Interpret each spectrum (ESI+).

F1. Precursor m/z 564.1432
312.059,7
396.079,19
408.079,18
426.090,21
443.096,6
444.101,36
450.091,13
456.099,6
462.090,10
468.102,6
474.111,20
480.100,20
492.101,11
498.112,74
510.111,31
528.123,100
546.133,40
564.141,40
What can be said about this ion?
Ion formula probably C21H20F6N7O5+. This scan alone may not settle the call. tR 4.2 min.
Annotated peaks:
564.141: precursor
546.133: C21H18F6N7O4+ (H2O lost)
528.123: C21H16F6N7O3+ (2 H2O lost)
510.111: C21H14F6N7O2+ (3 H2O lost)
498.112: C20H14F6N7O2+ (CH6O3 lost)
468.102: C19H12F6N7O+ (C2H8O4 lost)
450.091: C19H10F6N7+
444.101: C17H12F6N7O+
312.059: C13H9F3N3O3+

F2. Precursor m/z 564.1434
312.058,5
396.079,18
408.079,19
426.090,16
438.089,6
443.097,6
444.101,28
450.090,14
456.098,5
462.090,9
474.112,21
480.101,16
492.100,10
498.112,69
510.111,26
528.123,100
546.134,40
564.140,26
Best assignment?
Ion formula probably C21H20F6N7O5+. This scan alone may not settle the call. tR 4.2 min.
Annotated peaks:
564.140: precursor
546.134: C21H18F6N7O4+ (H2O lost)
528.123: C21H16F6N7O3+ (2 H2O lost)
510.111: C21H14F6N7O2+ (3 H2O lost)
498.112: C20H14F6N7O2+ (CH6O3 lost)
480.101: C20H12F6N7O+ (CH8O4 lost)
450.090: C19H10F6N7+
444.101: C17H12F6N7O+
443.097: C18H15F4N4O5+
408.079: C16H12F6N3O3+

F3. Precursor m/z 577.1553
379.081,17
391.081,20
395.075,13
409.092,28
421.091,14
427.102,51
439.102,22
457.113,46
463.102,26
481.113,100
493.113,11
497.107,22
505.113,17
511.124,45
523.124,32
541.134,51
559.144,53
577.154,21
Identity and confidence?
C27H29O14+; most likely C27H28O14 as [M+H]+. No structure assigned. tR 4.2 min.
Annotated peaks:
577.154: precursor
559.144: C27H27O13+ (H2O lost)
541.134: C27H25O12+ (2 H2O lost)
523.124: C27H23O11+ (3 H2O lost)
511.124: C26H23O11+ (CH6O3 lost)
505.113: C27H21O10+ (H8O4 lost)
497.107: C25H21O11+ (C2H8O3 lost)
493.113: C26H21O10+ (CH8O4 lost)
481.113: C25H21O10+ (C2H8O4 lost)
463.102: C25H19O9+
457.113: C23H21O10+
439.102: C23H19O9+
427.102: C22H19O9+
409.092: C22H17O8+
379.081: C21H15O7+

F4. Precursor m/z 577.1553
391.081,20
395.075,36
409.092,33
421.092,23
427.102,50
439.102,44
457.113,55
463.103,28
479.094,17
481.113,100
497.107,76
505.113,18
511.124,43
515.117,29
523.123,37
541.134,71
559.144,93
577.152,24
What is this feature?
C27H29O14+; most likely C27H28O14 as [M+H]+. No structure assigned. tR 4.2 min.
Annotated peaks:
577.152: precursor
559.144: C27H27O13+ (H2O lost)
541.134: C27H25O12+ (2 H2O lost)
523.123: C27H23O11+ (3 H2O lost)
511.124: C26H23O11+ (CH6O3 lost)
505.113: C27H21O10+ (H8O4 lost)
497.107: C25H21O11+ (C2H8O3 lost)
481.113: C25H21O10+ (C2H8O4 lost)
463.103: C25H19O9+
457.113: C23H21O10+
439.102: C23H19O9+
427.102: C22H19O9+
409.092: C22H17O8+
395.075: C21H15O8+

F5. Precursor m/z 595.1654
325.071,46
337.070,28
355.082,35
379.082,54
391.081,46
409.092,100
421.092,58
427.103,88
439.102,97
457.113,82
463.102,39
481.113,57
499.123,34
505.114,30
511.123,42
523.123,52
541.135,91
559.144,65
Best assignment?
The ion is C27H31O15+. tR 4.2 min.
Annotated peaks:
559.144: C27H27O13+ (2 H2O lost)
541.135: C27H25O12+ (3 H2O lost)
523.123: C27H23O11+ (H8O4 lost)
511.123: C26H23O11+ (CH8O4 lost)
505.114: C27H21O10+ (H10O5 lost)
499.123: C25H23O11+ (C2H8O4 lost)
481.113: C25H21O10+
463.102: C25H19O9+
457.113: C23H21O10+
427.103: C22H19O9+
355.082: C19H15O7+
337.070: C19H13O6+
325.071: C18H13O6+

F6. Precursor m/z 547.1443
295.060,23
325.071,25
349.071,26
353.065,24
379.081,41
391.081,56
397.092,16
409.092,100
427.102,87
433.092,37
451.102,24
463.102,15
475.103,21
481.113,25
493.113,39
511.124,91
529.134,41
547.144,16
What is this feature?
Likely Isoschaftoside, O=c1cc(-c2ccc(O)cc2)oc2c(C3OC(CO)C(O)C(O)C3O)c(O)c(C3OCC(O)C(O)C3O)c(O)c12 or a close isomer (C26H28O14, [M+H-H2O]+). tR 4.2 min.
Annotated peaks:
547.144: precursor
529.134: C26H25O12+ (H2O lost)
511.124: C26H23O11+ (2 H2O lost)
493.113: C26H21O10+ (3 H2O lost)
481.113: C25H21O10+ (CH6O3 lost)
475.103: C26H19O9+ (H8O4 lost)
463.102: C25H19O9+ (CH8O4 lost)
451.102: C24H19O9+ (C2H8O4 lost)
433.092: C24H17O8+
427.102: C22H19O9+
409.092: C22H17O8+
397.092: C21H17O8+
379.081: C21H15O7+
353.065: C19H13O7+
349.071: C20H13O6+
325.071: C18H13O6+
295.060: C17H11O5+
Structure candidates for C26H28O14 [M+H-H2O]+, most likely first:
Schaftoside, O=c1cc(-c2ccc(O)cc2)oc2c(C3OCC(O)C(O)C3O)c(O)c(C3OC(CO)C(O)C(O)C3O)c(O)c12, p=30%
Isoschaftoside, O=c1cc(-c2ccc(O)cc2)oc2c(C3OC(CO)C(O)C(O)C3O)c(O)c(C3OCC(O)C(O)C3O)c(O)c12, p=23%
Apigenin 6-C-glucoside 8-C-arabinoside, O=c1cc(-c2ccc(O)cc2)oc2c(C3OC(CO)C(O)C3O)c(O)c(C3OC(CO)C(O)C(O)C3O)c(O)c12, p=8%
O=c1cc(-c2ccc(O)cc2)oc2c(C3OC(CO)C(O)C(O)C3O)c(O)c(C3OC(CO)C(O)C3O)c(O)c12, p=3%
none of these, p=36%

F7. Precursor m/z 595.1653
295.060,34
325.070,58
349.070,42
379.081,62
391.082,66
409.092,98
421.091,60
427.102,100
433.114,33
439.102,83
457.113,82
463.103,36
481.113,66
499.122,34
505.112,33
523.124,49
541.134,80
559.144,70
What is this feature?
The ion is C27H31O15+. tR 4.3 min.
Annotated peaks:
559.144: C27H27O13+ (2 H2O lost)
541.134: C27H25O12+ (3 H2O lost)
523.124: C27H23O11+ (H8O4 lost)
505.112: C27H21O10+ (H10O5 lost)
481.113: C25H21O10+
463.103: C25H19O9+
457.113: C23H21O10+
433.114: C21H21O10+
427.102: C22H19O9+
325.070: C18H13O6+
295.060: C17H11O5+

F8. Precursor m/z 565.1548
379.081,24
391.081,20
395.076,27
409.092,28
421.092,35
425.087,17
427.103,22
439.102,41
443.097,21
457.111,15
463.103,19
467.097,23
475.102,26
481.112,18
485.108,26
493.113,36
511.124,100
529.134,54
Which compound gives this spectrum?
[M+H]+ of C26H28O14; a weak lead is CC1OC(c2c(O)c(C3OCC(O)C(O)C3O)c3oc(-c4ccc(O)c(O)c4)cc(=O)c3c2O)C(O)C(O)C1O or something close to it. Likely class: Flavonoids. tR 4.3 min.
Annotated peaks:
529.134: C26H25O12+ (2 H2O lost)
511.124: C26H23O11+ (3 H2O lost)
493.113: C26H21O10+ (H8O4 lost)
485.108: C24H21O11+ (C2H8O3 lost)
481.112: C25H21O10+ (CH8O4 lost)
475.102: C26H19O9+ (H10O5 lost)
467.097: C24H19O10+ (C2H10O4 lost)
463.103: C25H19O9+
443.097: C22H19O10+
439.102: C23H19O9+
427.103: C22H19O9+
421.092: C23H17O8+
Structure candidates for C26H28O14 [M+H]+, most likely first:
CC1OC(c2c(O)c(C3OCC(O)C(O)C3O)c3oc(-c4ccc(O)c(O)c4)cc(=O)c3c2O)C(O)C(O)C1O, p=17%
CC1OC(c2c(O)c(C3OCC(O)C(O)C3O)c(O)c3c(=O)cc(-c4ccc(O)c(O)c4)oc23)C(O)C(O)C1O, p=10%
none of these, p=73%

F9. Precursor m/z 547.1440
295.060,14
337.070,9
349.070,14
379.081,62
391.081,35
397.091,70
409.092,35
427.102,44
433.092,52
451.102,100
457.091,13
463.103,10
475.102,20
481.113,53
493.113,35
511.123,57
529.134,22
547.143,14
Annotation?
Likely Isoschaftoside, O=c1cc(-c2ccc(O)cc2)oc2c(C3OC(CO)C(O)C(O)C3O)c(O)c(C3OCC(O)C(O)C3O)c(O)c12 or a close isomer (C26H28O14, [M+H-H2O]+). Likely class: Flavonoids. tR 4.3 min.
Annotated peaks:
547.143: precursor
529.134: C26H25O12+ (H2O lost)
511.123: C26H23O11+ (2 H2O lost)
493.113: C26H21O10+ (3 H2O lost)
481.113: C25H21O10+ (CH6O3 lost)
475.102: C26H19O9+ (H8O4 lost)
463.103: C25H19O9+ (CH8O4 lost)
451.102: C24H19O9+ (C2H8O4 lost)
433.092: C24H17O8+
427.102: C22H19O9+
409.092: C22H17O8+
397.091: C21H17O8+
379.081: C21H15O7+
349.070: C20H13O6+
337.070: C19H13O6+
295.060: C17H11O5+
Structure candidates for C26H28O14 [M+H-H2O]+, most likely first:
Schaftoside, O=c1cc(-c2ccc(O)cc2)oc2c(C3OCC(O)C(O)C3O)c(O)c(C3OC(CO)C(O)C(O)C3O)c(O)c12, p=30%
Isoschaftoside, O=c1cc(-c2ccc(O)cc2)oc2c(C3OC(CO)C(O)C(O)C3O)c(O)c(C3OCC(O)C(O)C3O)c(O)c12, p=23%
Apigenin 6-C-glucoside 8-C-arabinoside, O=c1cc(-c2ccc(O)cc2)oc2c(C3OC(CO)C(O)C3O)c(O)c(C3OC(CO)C(O)C(O)C3O)c(O)c12, p=8%
O=c1cc(-c2ccc(O)cc2)oc2c(C3OC(CO)C(O)C(O)C3O)c(O)c(C3OC(CO)C(O)C3O)c(O)c12, p=3%
none of these, p=36%

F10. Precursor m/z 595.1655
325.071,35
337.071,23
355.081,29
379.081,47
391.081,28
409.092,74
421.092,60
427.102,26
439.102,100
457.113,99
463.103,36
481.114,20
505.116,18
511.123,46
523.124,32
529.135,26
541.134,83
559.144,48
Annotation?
The ion is C27H31O15+. tR 4.3 min.
Annotated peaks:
559.144: C27H27O13+ (2 H2O lost)
541.134: C27H25O12+ (3 H2O lost)
529.135: C26H25O12+ (CH6O3 lost)
523.124: C27H23O11+ (H8O4 lost)
511.123: C26H23O11+ (CH8O4 lost)
481.114: C25H21O10+
463.103: C25H19O9+
457.113: C23H21O10+
427.102: C22H19O9+
355.081: C19H15O7+
337.071: C19H13O6+
325.071: C18H13O6+

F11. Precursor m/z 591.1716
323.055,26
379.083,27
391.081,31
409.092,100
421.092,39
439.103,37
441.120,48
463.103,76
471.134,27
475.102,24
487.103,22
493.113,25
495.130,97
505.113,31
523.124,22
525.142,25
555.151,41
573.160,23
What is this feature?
Neutral losses: 2 H2O to 555.151. Formula candidates: C29H27N4O10+ (92% of fragment height). tR 4.3 min.

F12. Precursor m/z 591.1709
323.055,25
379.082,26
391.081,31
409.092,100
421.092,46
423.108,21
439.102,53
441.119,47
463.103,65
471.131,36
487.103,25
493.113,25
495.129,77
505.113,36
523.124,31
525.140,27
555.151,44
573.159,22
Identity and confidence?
Ion formula probably C28H31O14+. Another ion of the same compound would help confirm this. tR 4.3 min.
Annotated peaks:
555.151: C28H27O12+ (2 H2O lost)
525.140: C27H25O11+ (CH6O3 lost)
523.124: C27H23O11+ (CH8O3 lost)
505.113: C27H21O10+ (CH10O4 lost)
495.129: C26H23O10+ (C2H8O4 lost)
493.113: C26H21O10+ (C2H10O4 lost)
487.103: C27H19O9+
463.103: C25H19O9+
441.119: C23H21O9+
439.102: C23H19O9+
423.108: C23H19O8+
409.092: C22H17O8+
379.082: C21H15O7+
323.055: C18H11O6+

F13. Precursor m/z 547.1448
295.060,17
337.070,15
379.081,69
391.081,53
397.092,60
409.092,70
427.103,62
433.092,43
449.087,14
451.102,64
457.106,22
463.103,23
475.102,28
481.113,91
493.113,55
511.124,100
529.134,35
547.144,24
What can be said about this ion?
Likely Isoschaftoside, O=c1cc(-c2ccc(O)cc2)oc2c(C3OC(CO)C(O)C(O)C3O)c(O)c(C3OCC(O)C(O)C3O)c(O)c12 or a close isomer (C26H28O14, [M+H-H2O]+). Likely class: Flavonoids. tR 4.4 min.
Annotated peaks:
547.144: precursor
529.134: C26H25O12+ (H2O lost)
511.124: C26H23O11+ (2 H2O lost)
493.113: C26H21O10+ (3 H2O lost)
481.113: C25H21O10+ (CH6O3 lost)
475.102: C26H19O9+ (H8O4 lost)
463.103: C25H19O9+ (CH8O4 lost)
451.102: C24H19O9+ (C2H8O4 lost)
449.087: C24H17O9+ (C2H10O4 lost)
433.092: C24H17O8+
427.103: C22H19O9+
409.092: C22H17O8+
397.092: C21H17O8+
379.081: C21H15O7+
337.070: C19H13O6+
295.060: C17H11O5+
Structure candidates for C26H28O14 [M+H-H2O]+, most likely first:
Schaftoside, O=c1cc(-c2ccc(O)cc2)oc2c(C3OCC(O)C(O)C3O)c(O)c(C3OC(CO)C(O)C(O)C3O)c(O)c12, p=30%
Isoschaftoside, O=c1cc(-c2ccc(O)cc2)oc2c(C3OC(CO)C(O)C(O)C3O)c(O)c(C3OCC(O)C(O)C3O)c(O)c12, p=23%
Apigenin 6-C-glucoside 8-C-arabinoside, O=c1cc(-c2ccc(O)cc2)oc2c(C3OC(CO)C(O)C3O)c(O)c(C3OC(CO)C(O)C(O)C3O)c(O)c12, p=8%
O=c1cc(-c2ccc(O)cc2)oc2c(C3OC(CO)C(O)C(O)C3O)c(O)c(C3OC(CO)C(O)C3O)c(O)c12, p=3%
none of these, p=36%

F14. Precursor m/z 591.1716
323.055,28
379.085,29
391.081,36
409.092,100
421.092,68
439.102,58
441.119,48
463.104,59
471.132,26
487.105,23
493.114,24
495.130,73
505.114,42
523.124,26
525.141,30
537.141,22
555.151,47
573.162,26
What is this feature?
Neutral losses: H2O to 573.162, 2 H2O to 555.151, 3 H2O to 537.141. Formula candidates: C29H27N4O10+ (96% of fragment height). tR 4.4 min.

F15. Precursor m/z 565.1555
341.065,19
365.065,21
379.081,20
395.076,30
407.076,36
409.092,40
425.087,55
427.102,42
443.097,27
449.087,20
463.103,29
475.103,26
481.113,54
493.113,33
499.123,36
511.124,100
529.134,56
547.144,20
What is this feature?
C26H29O14+; most likely C26H28O14 as [M+H]+. No structure assigned. Likely class: Flavonoids. tR 4.4 min.
Annotated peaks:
547.144: C26H27O13+ (H2O lost)
529.134: C26H25O12+ (2 H2O lost)
511.124: C26H23O11+ (3 H2O lost)
499.123: C25H23O11+ (CH6O3 lost)
493.113: C26H21O10+ (H8O4 lost)
481.113: C25H21O10+ (CH8O4 lost)
475.103: C26H19O9+ (H10O5 lost)
463.103: C25H19O9+
449.087: C24H17O9+
443.097: C22H19O10+
427.102: C22H19O9+
341.065: C18H13O7+
Structure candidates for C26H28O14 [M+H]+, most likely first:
CC1OC(c2c(O)c(C3OCC(O)C(O)C3O)c3oc(-c4ccc(O)c(O)c4)cc(=O)c3c2O)C(O)C(O)C1O, p=26%
CC1OC(c2c(O)c(C3OCC(O)C(O)C3O)c(O)c3c(=O)cc(-c4ccc(O)c(O)c4)oc23)C(O)C(O)C1O, p=12%
none of these, p=62%

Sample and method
Source: Erythrina herbacea
MS platform: Orbitrap Fusion
Study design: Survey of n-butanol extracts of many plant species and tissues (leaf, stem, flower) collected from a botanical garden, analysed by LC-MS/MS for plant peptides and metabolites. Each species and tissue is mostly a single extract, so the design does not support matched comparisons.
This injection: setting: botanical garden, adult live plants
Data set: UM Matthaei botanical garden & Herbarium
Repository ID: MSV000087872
